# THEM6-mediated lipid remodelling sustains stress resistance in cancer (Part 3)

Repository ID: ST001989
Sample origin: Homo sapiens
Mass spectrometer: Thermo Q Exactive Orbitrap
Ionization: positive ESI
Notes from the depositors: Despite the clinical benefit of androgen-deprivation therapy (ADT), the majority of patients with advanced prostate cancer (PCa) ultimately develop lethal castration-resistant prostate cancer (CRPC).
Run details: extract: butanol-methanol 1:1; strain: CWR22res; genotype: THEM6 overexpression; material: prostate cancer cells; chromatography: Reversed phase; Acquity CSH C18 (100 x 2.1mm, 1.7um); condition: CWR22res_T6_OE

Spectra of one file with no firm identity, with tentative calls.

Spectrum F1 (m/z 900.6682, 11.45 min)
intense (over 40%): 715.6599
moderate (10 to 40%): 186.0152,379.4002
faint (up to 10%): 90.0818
C50H95NO10P+; most likely C50H94NO10P as [M+H]+. No structure assigned. (p = 0.81).
Fragment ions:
- 715.6599 C47H87O4+
- 186.0152 C3H9NO6P+

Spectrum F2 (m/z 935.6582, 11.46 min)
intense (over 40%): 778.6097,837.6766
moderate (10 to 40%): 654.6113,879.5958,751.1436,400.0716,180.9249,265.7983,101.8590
Precursor loses C4H8 to 879.5958, H3PO4 to 837.6766. No formula scored well. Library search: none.

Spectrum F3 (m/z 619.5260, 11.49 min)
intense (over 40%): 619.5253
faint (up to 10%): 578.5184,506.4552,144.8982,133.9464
Reads as inorganic or metal-containing ion. (p = 0.65)

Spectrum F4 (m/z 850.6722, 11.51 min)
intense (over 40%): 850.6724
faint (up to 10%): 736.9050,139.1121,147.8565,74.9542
Ion formula C48H93NNaO9+; adduct and structure open. Another ion of the same compound would help confirm this.

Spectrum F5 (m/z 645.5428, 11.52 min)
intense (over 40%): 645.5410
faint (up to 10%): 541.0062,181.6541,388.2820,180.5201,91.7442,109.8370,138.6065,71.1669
Ion formula C39H74NaO5+; adduct and structure open. Another ion of the same compound would help confirm this.

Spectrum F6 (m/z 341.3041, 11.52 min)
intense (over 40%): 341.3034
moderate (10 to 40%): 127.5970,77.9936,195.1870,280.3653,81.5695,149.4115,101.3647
Ion formula probably C21H41O3+. May be an in-source fragment.

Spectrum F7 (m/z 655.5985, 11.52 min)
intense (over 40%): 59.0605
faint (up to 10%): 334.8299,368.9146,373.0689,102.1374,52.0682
Ion formula probably C39H79N2O5+. (p = 0.68).
Fragment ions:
- 59.0605 C2H7N2+
Possible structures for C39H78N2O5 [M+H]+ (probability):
- CCCCCCCCCCCCCCCC(=O)N(CCO)CC(O)CN(CCO)C(=O)CCCCCCCCCCCCCCC (0.22)
- other (0.78)

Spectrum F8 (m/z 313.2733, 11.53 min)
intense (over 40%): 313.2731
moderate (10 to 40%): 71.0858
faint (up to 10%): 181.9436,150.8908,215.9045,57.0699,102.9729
C19H37O3+; most likely C19H36O3 as [M+H]+. No structure assigned.
